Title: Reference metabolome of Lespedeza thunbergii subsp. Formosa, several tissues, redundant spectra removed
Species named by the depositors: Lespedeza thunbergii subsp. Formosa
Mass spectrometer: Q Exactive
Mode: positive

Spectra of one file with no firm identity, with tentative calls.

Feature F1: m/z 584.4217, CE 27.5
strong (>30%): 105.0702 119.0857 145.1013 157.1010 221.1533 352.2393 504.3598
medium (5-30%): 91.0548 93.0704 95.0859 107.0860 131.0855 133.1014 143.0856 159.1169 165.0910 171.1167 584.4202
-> Fragments with one fitting formula: 171.1167 C13H15+, 159.1169 C12H15+, 157.1010 C12H13+, 145.1013 C11H13+, 143.0856 C11H11+, 133.1014 C10H13+, 131.0855 C10H11+, 119.0857 C9H11+, 107.0860 C8H11+, 105.0702 C8H9+, 95.0859 C7H11+, 93.0704 C7H9+, 91.0548 C7H7+. Often a marker: 91.0548 (benzyl or tropylium); isomers are possible. Formula: undetermined. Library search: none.

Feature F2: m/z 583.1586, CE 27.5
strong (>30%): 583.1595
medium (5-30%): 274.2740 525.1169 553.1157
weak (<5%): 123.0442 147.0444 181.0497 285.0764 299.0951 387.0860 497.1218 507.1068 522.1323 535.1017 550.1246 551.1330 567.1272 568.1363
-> Tentative composition C33H27O10+.
Fragment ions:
- 123.0442 C7H7O2+
- 147.0444 C9H7O2+
- 181.0497 C9H9O4+
- 285.0764 C16H13O5+
- 387.0860 C23H15O6+
- 507.1068 C30H19O8+ (loss of C3H8O2)
- 522.1323 C31H22O8+•
- 525.1169 C30H21O9+ (loss of C3H6O)
- 535.1017 C31H19O9+ (loss of C2H8O)
- 550.1246 C32H22O9+•
- 551.1330 C32H23O9+ (loss of CH4O)
- 553.1157 C31H21O10+ (loss of C2H6)
- 568.1363 C32H24O10+•
- 583.1595 C33H27O10+ precursor

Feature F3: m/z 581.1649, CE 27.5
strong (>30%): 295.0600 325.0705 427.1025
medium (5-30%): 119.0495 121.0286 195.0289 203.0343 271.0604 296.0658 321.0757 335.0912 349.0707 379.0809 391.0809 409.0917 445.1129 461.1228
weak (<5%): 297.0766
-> Ion C30H29O12+, likely [M+H]+ of C30H28O12; structure open.
Fragment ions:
- 119.0495 C8H7O+
- 121.0286 C7H5O2+
- 195.0289 C9H7O5+
- 203.0343 C11H7O4+
- 271.0604 C15H11O5+
- 295.0600 C17H11O5+
- 297.0766 C17H13O5+
- 321.0757 C19H13O5+
- 325.0705 C18H13O6+
- 335.0912 C20H15O5+
- 349.0707 C20H13O6+
- 379.0809 C21H15O7+
- 391.0809 C22H15O7+
- 409.0917 C22H17O8+
- 427.1025 C22H19O9+
- 445.1129 C22H21O10+
- 461.1228 C26H21O8+
